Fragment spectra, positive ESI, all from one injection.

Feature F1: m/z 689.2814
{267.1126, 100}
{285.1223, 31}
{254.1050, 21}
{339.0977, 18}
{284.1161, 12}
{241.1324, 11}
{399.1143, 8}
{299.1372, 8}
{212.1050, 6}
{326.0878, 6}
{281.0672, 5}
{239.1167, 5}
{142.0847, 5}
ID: Ion formula probably C36H41N4O10+. (p = 0.69). Retention time: 14.6 min.
Peaks:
  239.1167: C15H15N2O+
  241.1324: C15H17N2O+
  254.1050: C15H14N2O2+•
  267.1126: C16H15N2O2+
  281.0672: C14H9N4O3+
  285.1223: C16H17N2O3+
  339.0977: C18H15N2O5+
  399.1143: C15H19N4O9+

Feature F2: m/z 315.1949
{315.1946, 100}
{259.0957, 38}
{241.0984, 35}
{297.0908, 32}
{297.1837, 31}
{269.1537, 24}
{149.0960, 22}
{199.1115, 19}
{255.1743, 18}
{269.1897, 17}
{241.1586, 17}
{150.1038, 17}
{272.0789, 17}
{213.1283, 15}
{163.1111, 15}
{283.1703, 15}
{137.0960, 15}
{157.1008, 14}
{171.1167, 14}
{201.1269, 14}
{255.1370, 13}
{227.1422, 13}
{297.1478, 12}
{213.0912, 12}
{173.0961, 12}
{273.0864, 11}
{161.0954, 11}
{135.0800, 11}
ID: The ion is C20H27O3+. (p = 1.00). Retention time: 14.7 min.
Possible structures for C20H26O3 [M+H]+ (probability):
  4-Oxoretinoic acid, CC(C=CC1=C(C)C(=O)CCC1(C)C)=CC=CC(C)=CC(=O)O 0.14
  none of these 0.86
Peaks:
  135.0800: C9H11O+
  137.0960: C9H13O+
  149.0960: C10H13O+
  150.1038: C10H14O+•
  157.1008: C12H13+
  161.0954: C11H13O+
  163.1111: C11H15O+
  171.1167: C13H15+
  173.0961: C12H13O+
  199.1115: C14H15O+
  201.1269: C14H17O+
  213.0912: C14H13O2+
  227.1422: C16H19O+
  241.1586: C17H21O+
  255.1370: C17H19O2+
  255.1743: C18H23O+
  269.1537: C18H21O2+
  269.1897: C19H25O+
  297.1837: C20H25O2+
  315.1946: C20H27O3+ precursor

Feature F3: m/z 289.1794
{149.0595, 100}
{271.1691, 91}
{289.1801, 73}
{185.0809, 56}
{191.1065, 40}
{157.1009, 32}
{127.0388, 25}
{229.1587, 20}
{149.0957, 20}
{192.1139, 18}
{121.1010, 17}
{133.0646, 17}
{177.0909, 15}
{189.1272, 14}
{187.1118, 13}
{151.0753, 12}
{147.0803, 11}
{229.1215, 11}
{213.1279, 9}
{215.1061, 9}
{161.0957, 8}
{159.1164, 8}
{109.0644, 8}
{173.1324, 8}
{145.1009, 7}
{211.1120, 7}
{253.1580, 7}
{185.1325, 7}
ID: C18H25O3+; most likely C18H24O3 as [M+H]+. No structure assigned. (p = 0.88). Retention time: 14.7 min.
Peaks:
  109.0644: C7H9O+
  121.1010: C9H13+
  127.0388: C6H7O3+
  133.0646: C9H9O+
  145.1009: C11H13+
  147.0803: C10H11O+
  149.0595: C9H9O2+
  149.0957: C10H13O+
  151.0753: C9H11O2+
  157.1009: C12H13+
  159.1164: C12H15+
  161.0957: C11H13O+
  173.1324: C13H17+
  177.0909: C11H13O2+
  185.1325: C14H17+
  187.1118: C13H15O+
  189.1272: C13H17O+
  191.1065: C12H15O2+
  192.1139: C12H16O2+•
  211.1120: C15H15O+
  213.1279: C15H17O+
  215.1061: C14H15O2+
  229.1215: C15H17O2+
  229.1587: C16H21O+
  253.1580: C18H21O+
  271.1691: C18H23O2+
  289.1801: C18H25O3+ precursor

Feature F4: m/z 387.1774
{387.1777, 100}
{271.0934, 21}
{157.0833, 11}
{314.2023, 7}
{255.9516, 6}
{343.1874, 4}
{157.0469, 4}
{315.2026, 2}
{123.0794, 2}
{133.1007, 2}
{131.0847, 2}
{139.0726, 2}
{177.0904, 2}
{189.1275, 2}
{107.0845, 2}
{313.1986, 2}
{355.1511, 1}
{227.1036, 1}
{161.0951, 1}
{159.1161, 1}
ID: Ion formula probably C20H28NaO6+. (p = 0.68). Retention time: 14.7 min.
Peaks:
  107.0845: C8H11+
  123.0794: C8H11O+
  131.0847: C10H11+
  133.1007: C10H13+
  139.0726: C6H12NaO2+
  157.0469: C5H10NaO4+
  157.0833: C6H14NaO3+
  159.1161: C12H15+
  161.0951: C11H13O+
  177.0904: C11H13O2+
  189.1275: C13H17O+
  227.1036: C13H16NaO2+
  271.0934: C14H16NaO4+
  343.1874: C19H28NaO4+
  355.1511: C19H24NaO5+
  387.1777: C20H28NaO6+ precursor

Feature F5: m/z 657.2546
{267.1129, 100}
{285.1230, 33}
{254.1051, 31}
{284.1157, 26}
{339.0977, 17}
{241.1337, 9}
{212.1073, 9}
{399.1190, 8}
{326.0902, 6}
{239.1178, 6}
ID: Ion formula probably C35H37N4O9+. Class: Tetrapyrroles and derivatives. (p = 0.69). Retention time: 14.7 min.
Peaks:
  212.1073: C14H14NO+
  239.1178: C15H15N2O+
  241.1337: C15H17N2O+
  254.1051: C15H14N2O2+•
  267.1129: C16H15N2O2+
  284.1157: C16H16N2O3+•
  285.1230: C16H17N2O3+
  339.0977: C18H15N2O5+
  399.1190: C20H19N2O7+

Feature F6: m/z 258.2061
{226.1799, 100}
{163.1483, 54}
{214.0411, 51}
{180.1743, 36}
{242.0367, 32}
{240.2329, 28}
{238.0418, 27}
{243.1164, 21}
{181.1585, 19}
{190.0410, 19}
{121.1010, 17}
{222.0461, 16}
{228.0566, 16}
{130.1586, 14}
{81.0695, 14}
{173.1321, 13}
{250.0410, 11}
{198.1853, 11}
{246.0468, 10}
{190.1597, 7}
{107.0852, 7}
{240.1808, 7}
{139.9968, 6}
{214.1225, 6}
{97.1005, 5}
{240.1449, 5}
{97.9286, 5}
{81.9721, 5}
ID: C14H28NO3+; most likely C14H27NO3 as [M+H]+. No structure assigned. This scan alone may not settle the call. (p = 0.92). Retention time: 14.8 min.
Peaks:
  81.0695: C6H9+
  97.1005: C7H13+
  107.0852: C8H11+
  121.1010: C9H13+
  130.1586: C8H20N+
  163.1483: C12H19+
  173.1321: C13H17+
  180.1743: C12H22N+
  181.1585: C12H21O+
  190.1597: C13H20N+
  198.1853: C12H24NO+
  226.1799: C13H24NO2+

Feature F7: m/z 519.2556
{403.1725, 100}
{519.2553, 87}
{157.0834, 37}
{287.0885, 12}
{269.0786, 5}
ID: Ion formula probably C26H40NaO9+. (p = 0.81). Retention time: 14.8 min.
Peaks:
  157.0834: C6H14NaO3+
  269.0786: C14H14NaO4+
  287.0885: C14H16NaO5+
  403.1725: C20H28NaO7+
  519.2553: C26H40NaO9+ precursor

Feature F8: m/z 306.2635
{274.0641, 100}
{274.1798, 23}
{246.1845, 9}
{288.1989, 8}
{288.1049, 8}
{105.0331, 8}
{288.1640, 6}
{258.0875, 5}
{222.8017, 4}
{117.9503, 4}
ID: Ion formula probably C16H36NO4+. This scan alone may not settle the call. Retention time: 14.9 min.

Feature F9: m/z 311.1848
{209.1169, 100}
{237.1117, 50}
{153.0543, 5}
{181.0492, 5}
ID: C17H27O5+; most likely C17H26O5 as [M+H]+. No structure assigned. (p = 0.83). Retention time: 15.0 min.
Peaks:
  153.0543: C8H9O3+
  181.0492: C9H9O4+
  209.1169: C12H17O3+
  237.1117: C13H17O4+

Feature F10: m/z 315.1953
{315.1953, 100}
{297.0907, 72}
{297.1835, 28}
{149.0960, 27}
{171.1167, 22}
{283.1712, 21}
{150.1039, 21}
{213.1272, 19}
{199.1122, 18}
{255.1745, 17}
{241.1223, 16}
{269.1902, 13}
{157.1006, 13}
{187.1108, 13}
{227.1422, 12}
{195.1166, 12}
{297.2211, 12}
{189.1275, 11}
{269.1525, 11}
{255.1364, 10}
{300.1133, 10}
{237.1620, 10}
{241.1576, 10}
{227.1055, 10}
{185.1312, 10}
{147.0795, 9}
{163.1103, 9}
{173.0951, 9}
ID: The ion is C20H27O3+. (p = 1.00). Retention time: 15.2 min.
Peaks:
  147.0795: C10H11O+
  149.0960: C10H13O+
  150.1039: C10H14O+•
  157.1006: C12H13+
  171.1167: C13H15+
  173.0951: C12H13O+
  185.1312: C14H17+
  187.1108: C13H15O+
  189.1275: C13H17O+
  195.1166: C15H15+
  199.1122: C14H15O+
  213.1272: C15H17O+
  227.1055: C15H15O2+
  227.1422: C16H19O+
  241.1223: C16H17O2+
  241.1576: C17H21O+
  255.1745: C18H23O+
  269.1525: C18H21O2+
  269.1902: C19H25O+
  297.1835: C20H25O2+
  315.1953: C20H27O3+ precursor

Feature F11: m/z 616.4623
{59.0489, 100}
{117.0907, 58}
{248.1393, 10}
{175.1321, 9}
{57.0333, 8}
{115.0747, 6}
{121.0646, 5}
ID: [M+NH4]+ of C30H62O11, probably PPG (10), CC(O)COC(C)COC(C)COC(C)COC(C)COC(C)COC(C)COC(C)COC(C)COC(C)CO. (p = 0.81). Retention time: 15.3 min.
Possible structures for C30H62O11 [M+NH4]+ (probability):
  PPG (10), CC(O)COC(C)COC(C)COC(C)COC(C)COC(C)COC(C)COC(C)COC(C)COC(C)CO 0.81
  CC(O)COC(C)COC(C)COC(C)COC(C)COCC(C)OCC(C)OCC(C)OCC(C)OCC(C)O 0.06
  none of these 0.13
Peaks:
  57.0333: C3H5O+
  59.0489: C3H7O+
  115.0747: C6H11O2+
  117.0907: C6H13O2+
  121.0646: C8H9O+
  175.1321: C9H19O3+
  248.1393: C15H20O3+•

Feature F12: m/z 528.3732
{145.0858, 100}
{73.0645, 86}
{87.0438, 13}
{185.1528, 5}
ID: C25H54NO10+; most likely C25H50O10 as [M+NH4]+. No structure assigned. (p = 0.84). Retention time: 15.5 min.
Peaks:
  73.0645: C4H9O+
  87.0438: C4H7O2+
  145.0858: C7H13O3+
  185.1528: C11H21O2+

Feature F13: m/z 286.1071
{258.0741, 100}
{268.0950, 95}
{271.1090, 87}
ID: The ion is C16H16NO4+. This scan alone may not settle the call. Retention time: 15.7 min.

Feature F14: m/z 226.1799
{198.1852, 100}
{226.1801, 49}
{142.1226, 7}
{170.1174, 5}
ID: [M+H-H2O]+ of C13H25NO3; a weak lead is 5-(dibutylamino)-5-oxopentanoic acid, CCCCN(CCCC)C(=O)CCCC(=O)O or something close to it. Class: Fatty Acyls. (p = 0.52). Retention time: 15.7 min.
Possible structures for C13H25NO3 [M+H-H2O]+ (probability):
  5-(dibutylamino)-5-oxopentanoic acid, CCCCN(CCCC)C(=O)CCCC(=O)O 0.33
  5-[bis(2-methylpropyl)amino]-5-oxopentanoic acid, CC(C)CN(CC(C)C)C(=O)CCCC(=O)O 0.06
  none of these 0.61
Peaks:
  142.1226: C8H16NO+
  170.1174: C9H16NO2+
  198.1852: C12H24NO+
  226.1801: C13H24NO2+ precursor

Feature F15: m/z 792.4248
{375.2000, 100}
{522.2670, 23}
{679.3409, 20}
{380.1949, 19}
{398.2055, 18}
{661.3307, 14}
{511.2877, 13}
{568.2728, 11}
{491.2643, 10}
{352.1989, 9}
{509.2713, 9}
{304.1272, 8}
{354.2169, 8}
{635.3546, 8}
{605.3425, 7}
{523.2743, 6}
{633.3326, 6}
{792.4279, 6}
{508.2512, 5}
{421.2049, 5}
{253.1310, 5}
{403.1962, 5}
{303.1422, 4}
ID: C39H59N7NaO9+; most likely C39H59N7O9 as [M+Na]+. No structure assigned. (p = 0.81). Retention time: 15.8 min.
Peaks:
  253.1310: C14H18N2NaO+
  303.1422: C13H20N4NaO3+
  352.1989: C19H27N3NaO2+
  354.2169: C21H28N3O2+
  421.2049: C18H30N4NaO6+
  661.3307: C33H46N6NaO7+
  679.3409: C33H48N6NaO8+
  792.4279: C39H59N7NaO9+ precursor

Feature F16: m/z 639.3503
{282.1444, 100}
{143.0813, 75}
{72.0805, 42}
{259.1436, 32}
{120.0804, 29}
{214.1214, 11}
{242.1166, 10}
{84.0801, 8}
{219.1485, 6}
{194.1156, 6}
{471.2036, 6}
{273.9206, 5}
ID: Small ions: 143.0813 C6H11N2O2+, 120.0804 C8H10N+, 84.0801 C5H10N+, 72.0805 C4H10N+. Possible markers: 120.0804 (phenylalanine immonium). No formula scored well. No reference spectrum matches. Retention time: 15.8 min.

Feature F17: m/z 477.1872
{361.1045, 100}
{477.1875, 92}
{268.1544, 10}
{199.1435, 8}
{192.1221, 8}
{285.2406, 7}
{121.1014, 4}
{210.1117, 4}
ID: No formula scored well. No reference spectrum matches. Retention time: 16.0 min.

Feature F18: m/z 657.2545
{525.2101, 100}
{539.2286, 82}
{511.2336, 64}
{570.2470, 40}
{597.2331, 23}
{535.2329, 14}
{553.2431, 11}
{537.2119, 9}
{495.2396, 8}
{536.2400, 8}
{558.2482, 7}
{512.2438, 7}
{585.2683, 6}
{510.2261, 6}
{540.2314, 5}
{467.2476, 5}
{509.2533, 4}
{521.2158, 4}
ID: Neutral losses: C2H4O2 to 597.2331. Ranked ion formulas (unconfirmed): C35H37N4O9+ (100% of fragment height). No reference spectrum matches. Retention time: 16.1 min.

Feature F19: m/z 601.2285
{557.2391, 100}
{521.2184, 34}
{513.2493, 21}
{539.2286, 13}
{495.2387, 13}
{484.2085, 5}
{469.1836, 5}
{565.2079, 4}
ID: C32H33N4O8+; most likely C32H32N4O8 as [M+H]+. No structure assigned. (p = 0.85). Retention time: 16.2 min.
Peaks:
  495.2387: C30H31N4O3+
  513.2493: C30H33N4O4+
  521.2184: C31H29N4O4+
  539.2286: C31H31N4O5+
  557.2391: C31H33N4O6+
  565.2079: C32H29N4O6+

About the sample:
Source given for the study: environmental samples
Instrument: Q Exactive
Preparation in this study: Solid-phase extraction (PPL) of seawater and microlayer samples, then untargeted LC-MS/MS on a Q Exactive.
Extract: solid-phase extraction (PPL)
Setting: seaspray mesocosm
Material: dissolved organic matter
Study: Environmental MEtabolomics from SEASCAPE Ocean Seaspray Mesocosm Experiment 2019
